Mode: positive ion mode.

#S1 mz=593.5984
593.5969, int 4 "C38H77N2O2+ precursor"
327.3374, int 10 "C20H43N2O+"
310.3102, int 100 "C20H40NO+"
309.3264, int 26 "C20H41N2+"
Annotation: Likely CCCCCCCCCCCCCCCCCC(=O)NCCNC(=O)CCCCCCCCCCCCCCCCC or a close isomer (C38H76N2O2, [M+H]+). (p = 0.75). Elutes at 9.3 min.
Chance of each structure for C38H76N2O2 [M+H]+: 0.75 CCCCCCCCCCCCCCCCCC(=O)NCCNC(=O)CCCCCCCCCCCCCCCCC | 0.25 something else

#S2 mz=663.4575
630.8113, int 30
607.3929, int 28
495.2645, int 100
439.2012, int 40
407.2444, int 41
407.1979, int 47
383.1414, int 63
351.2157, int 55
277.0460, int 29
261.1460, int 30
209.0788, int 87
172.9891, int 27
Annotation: Best ion formula, uncertain: C42H64O4P+. This scan alone may not settle the call. Elutes at 8.2 min.

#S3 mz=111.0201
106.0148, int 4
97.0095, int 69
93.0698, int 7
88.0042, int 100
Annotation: Best ion formula, uncertain: C2H8O3P+. This scan alone may not settle the call. Much of the strong signal is not assigned to this ion. Elutes at 8.7 min.

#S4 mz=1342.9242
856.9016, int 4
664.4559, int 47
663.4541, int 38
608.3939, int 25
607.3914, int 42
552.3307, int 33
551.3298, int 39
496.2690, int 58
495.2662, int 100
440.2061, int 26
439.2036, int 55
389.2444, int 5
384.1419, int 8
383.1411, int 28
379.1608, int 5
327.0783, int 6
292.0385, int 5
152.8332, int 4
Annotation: Best ion formula, uncertain: C84H130NO8P2+. This ion alone may not settle the call. Elutes at 8.7 min.

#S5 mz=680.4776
663.4527, int 20 "C42H64O4P+ (loss of NH3)"
640.1841, int 6
607.3914, int 26 "C38H56O4P+ (loss of C4H11N)"
583.0480, int 5
556.1383, int 8
551.3330, int 25
495.2653, int 100 "C30H40O4P+"
439.2029, int 62 "C26H32O4P+"
383.1399, int 40 "C22H24O4P+"
327.0771, int 13 "C18H16O4P+"
140.9042, int 6
Annotation: [M+NH4]+ of C42H63O4P, probably Tris(2,4-di-tert-butylphenyl)phosphate, CC(C)(C)c1ccc(OP(=O)(Oc2ccc(C(C)(C)C)cc2C(C)(C)C)Oc2ccc(C(C)(C)C)cc2C(C)(C)C)c(C(C)(C)C)c1. (p = 0.83). Elutes at 8.7 min.
Chance of each structure for C42H63O4P [M+NH4]+: 0.83 Tris(2,4-di-tert-butylphenyl)phosphate, CC(C)(C)c1ccc(OP(=O)(Oc2ccc(C(C)(C)C)cc2C(C)(C)C)Oc2ccc(C(C)(C)C)cc2C(C)(C)C)c(C(C)(C)C)c1 | 0.17 something else

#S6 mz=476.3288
459.3027, int 13 "C28H44O3P+ (loss of NH3)"
403.2392, int 24 "C24H36O3P+ (loss of C4H11N)"
347.1768, int 100 "C20H28O3P+"
291.1143, int 71 "C16H20O3P+"
235.0517, int 45 "C12H12O3P+"
Annotation: [M+NH4]+ of C28H43O3P; best candidate, uncertain: bis(2,4-ditert-butylphenyl) hydrogen phosphite, CC(C)(C)c1ccc(OP(O)Oc2ccc(C(C)(C)C)cc2C(C)(C)C)c(C(C)(C)C)c1. (p = 0.57). Elutes at 8.4 min.
Chance of each structure for C28H43O3P [M+NH4]+: 0.57 bis(2,4-ditert-butylphenyl) hydrogen phosphite, CC(C)(C)c1ccc(OP(O)Oc2ccc(C(C)(C)C)cc2C(C)(C)C)c(C(C)(C)C)c1 | 0.43 something else

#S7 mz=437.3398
437.3410, int 100 "C30H45O2+ precursor"
409.3475, int 4 "C29H45O+ (loss of CO)"
317.8885, int 2
217.1227, int 8 "C14H17O2+"
203.1063, int 4 "C13H15O2+"
199.1119, int 3 "C14H15O+"
191.1428, int 5 "C13H19O+"
189.1273, int 7 "C13H17O+"
175.1117, int 8 "C12H15O+"
173.1326, int 5 "C13H17+"
171.1170, int 3 "C13H15+"
163.1483, int 6 "C12H19+"
161.1322, int 3 "C12H17+"
149.1323, int 7 "C11H17+"
145.1006, int 3 "C11H13+"
135.1166, int 8 "C10H15+"
135.0809, int 3
123.1169, int 6 "C9H15+"
121.1009, int 9
121.0644, int 2 "C8H9O+"
119.0854, int 4 "C9H11+"
111.0808, int 3 "C7H11O+"
109.1010, int 8 "C8H13+"
109.0643, int 3 "C7H9O+"
107.0855, int 7 "C8H11+"
95.0855, int 11 "C7H11+"
93.0699, int 5 "C7H9+"
81.0698, int 8 "C6H9+"
Annotation: Best ion formula, uncertain: C30H45O2+. (p = 0.57). Elutes at 8.2 min.

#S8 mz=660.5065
625.4677, int 57 "C36H65O8+ (loss of H2O + NH3)"
483.3674, int 48 "C28H51O6+"
455.3733, int 39 "C27H51O5+"
410.7982, int 4
387.2371, int 52 "C20H35O7+"
369.2271, int 53
313.2731, int 27 "C19H37O3+"
277.1800, int 7 "C17H25O3+"
259.1705, int 5 "C17H23O2+"
245.1383, int 24 "C12H21O5+"
239.2373, int 7 "C16H31O+"
227.1276, int 66 "C12H19O4+"
199.1331, int 5 "C11H19O3+"
189.1121, int 85 "C9H17O4+"
171.1014, int 16 "C9H15O3+"
153.0908, int 13 "C9H13O2+"
143.1067, int 14 "C8H15O2+"
135.0802, int 5
125.0960, int 100
109.1011, int 12 "C8H13+"
107.0854, int 17 "C8H11+"
97.1012, int 69 "C7H13+"
95.0858, int 20 "C7H11+"
93.0702, int 8 "C7H9+"
85.1013, int 10 "C6H13+"
83.0857, int 22 "C6H11+"
81.0700, int 17 "C6H9+"
79.0545, int 17 "C6H7+"
Annotation: Best ion formula, uncertain: C36H70NO9+. Elutes at 8.2 min.

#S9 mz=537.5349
537.5350, int 9 "C34H69N2O2+ precursor"
299.3054, int 22 "C18H39N2O+"
282.2790, int 100 "C18H36NO+"
281.2950, int 29 "C18H37N2+"
Annotation: Likely N-[2-(hexadecanoylamino)ethyl]hexadecanamide, CCCCCCCCCCCCCCCC(=O)NCCNC(=O)CCCCCCCCCCCCCCC or a close isomer (C34H68N2O2, [M+H]+). (p = 0.73). Elutes at 8.8 min.
Chance of each structure for C34H68N2O2 [M+H]+: 0.73 N-[2-(hexadecanoylamino)ethyl]hexadecanamide, CCCCCCCCCCCCCCCC(=O)NCCNC(=O)CCCCCCCCCCCCCCC | 0.04 2-hexyl-N-[2-(2-hexyldecanoylamino)ethyl]decanamide, CCCCCCCCC(CCCCCC)C(=O)NCCNC(=O)C(CCCCCC)CCCCCCCC | 0.23 something else

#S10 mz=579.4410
579.4380, int 100 "C38H59O4+ precursor"
561.4282, int 20 "C38H57O3+ (loss of H2O)"
463.3264, int 4
435.3289, int 9
425.3072, int 4
417.3142, int 5 "C30H41O+"
281.1911, int 5 "C20H25O+"
209.1320, int 4 "C16H17+"
203.1797, int 4 "C15H23+"
175.1487, int 5 "C13H19+"
175.1125, int 4 "C12H15O+"
173.0966, int 7 "C12H13O+"
155.1433, int 6 "C10H19O+"
147.1169, int 5 "C11H15+"
145.1015, int 7 "C11H13+"
135.0805, int 5
133.1014, int 6 "C10H13+"
121.1013, int 7
119.0853, int 6 "C9H11+"
109.1014, int 7 "C8H13+"
107.0857, int 12 "C8H11+"
105.0697, int 15 "C8H9+"
97.1013, int 4 "C7H13+"
95.0856, int 12 "C7H11+"
93.0699, int 6 "C7H9+"
83.0857, int 4 "C6H11+"
81.0703, int 6 "C6H9+"
79.0542, int 4 "C6H7+"
Annotation: Composition C38H59O4+; not identified further. This scan alone may not settle the call. (p = 0.96). Elutes at 8.2 min.

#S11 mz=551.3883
551.3909, int 100 "C30H56NaO7+ precursor"
332.1784, int 3
296.2587, int 4
295.1504, int 5 "C14H24NaO5+"
282.2787, int 4
277.1786, int 4
239.1252, int 19 "C11H20NaO4+"
136.1267, int 3
95.0852, int 4 "C7H11+"
Annotation: Best ion formula, uncertain: C30H56NaO7+. Elutes at 8.4 min.

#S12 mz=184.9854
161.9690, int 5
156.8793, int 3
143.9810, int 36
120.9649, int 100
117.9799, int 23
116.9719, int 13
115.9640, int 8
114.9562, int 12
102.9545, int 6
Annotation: Reads as inorganic or metal-containing ion. (p = 0.80). Elutes at 8.8 min.

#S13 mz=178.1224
178.1224, int 100 "C11H16NO+ precursor"
119.0490, int 41 "C8H7O+ (loss of C3H9N)"
91.0542, int 12 "C7H7+ (loss of C4H9NO)"
Annotation: Composition C11H16NO+; not identified further. (p = 1.00). Elutes at 9.7 min.

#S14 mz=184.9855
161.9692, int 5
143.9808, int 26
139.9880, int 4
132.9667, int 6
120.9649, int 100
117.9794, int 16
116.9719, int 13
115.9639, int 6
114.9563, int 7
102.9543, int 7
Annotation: Reads as inorganic or metal-containing ion. (p = 0.80). Elutes at 9.4 min.

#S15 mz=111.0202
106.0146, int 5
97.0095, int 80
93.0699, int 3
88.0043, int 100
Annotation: Best ion formula, uncertain: C2H8O3P+. This scan alone may not settle the call. Much of the strong signal is not assigned to this ion. Elutes at 9.0 min.

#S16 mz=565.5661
565.5659, int 13 "C36H73N2O2+ precursor"
327.3366, int 13 "C20H43N2O+"
310.3102, int 95 "C20H40NO+"
309.3263, int 24 "C20H41N2+"
299.3055, int 16 "C18H39N2O+"
282.2789, int 100 "C18H36NO+"
281.2950, int 25 "C18H37N2+"
Annotation: Likely N-[2-(hexadecanoylamino)ethyl]octadecanamide, CCCCCCCCCCCCCCCCCC(=O)NCCNC(=O)CCCCCCCCCCCCCCC or a close isomer (C36H72N2O2, [M+H]+). (p = 0.73). Elutes at 8.7 min.
Chance of each structure for C36H72N2O2 [M+H]+: 0.73 N-[2-(hexadecanoylamino)ethyl]octadecanamide, CCCCCCCCCCCCCCCCCC(=O)NCCNC(=O)CCCCCCCCCCCCCCC | 0.27 something else

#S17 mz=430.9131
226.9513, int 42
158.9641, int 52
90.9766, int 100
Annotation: Reads as salt cluster ion (C6H6O12Na7+). (p = 0.84). Elutes at 9.7 min.

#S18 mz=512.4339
283.2629, int 27 "C18H35O2+"
256.2622, int 27 "C16H34NO+"
221.1542, int 10 "C14H21O2+"
193.0851, int 4 "C11H13O3+"
181.1221, int 12 "C11H17O2+"
179.1433, int 6 "C12H19O+"
175.0750, int 5 "C11H11O2+"
163.1117, int 37 "C11H15O+"
161.1323, int 6 "C12H17+"
151.0753, int 100 "C9H11O2+"
145.1011, int 30 "C11H13+"
139.0750, int 7 "C8H11O2+"
137.0961, int 5 "C9H13O+"
135.1167, int 7 "C10H15+"
127.0748, int 5 "C7H11O2+"
123.0800, int 4 "C8H11O+"
121.1012, int 12
119.0855, int 12 "C9H11+"
109.0648, int 51 "C7H9O+"
107.0855, int 5 "C8H11+"
105.0697, int 6 "C8H9+"
99.0439, int 4 "C5H7O2+"
97.0649, int 9 "C6H9O+"
95.0854, int 8 "C7H11+"
95.0491, int 9 "C6H7O+"
93.0700, int 7 "C7H9+"
83.0494, int 5 "C5H7O+"
81.0701, int 13 "C6H9+"
Annotation: Best ion formula, uncertain: C30H58NO5+. This ion alone may not settle the call. (p = 0.53). Elutes at 8.3 min.

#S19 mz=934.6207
459.3022, int 49
403.2396, int 43 "C24H36O3P+"
347.1768, int 100 "C20H28O3P+"
291.1143, int 44 "C16H20O3P+"
235.0517, int 14 "C12H12O3P+"
Annotation: Best ion formula, uncertain: C56H90NO6P2+. This ion alone may not settle the call. (p = 0.69). Elutes at 8.4 min.

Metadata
Study organism: Homo sapiens
Mass spectrometer: Q Exactive
Material: surface swab
Setting: house
Extract: ethanol
Project: Homechem LCMS data
Keywords: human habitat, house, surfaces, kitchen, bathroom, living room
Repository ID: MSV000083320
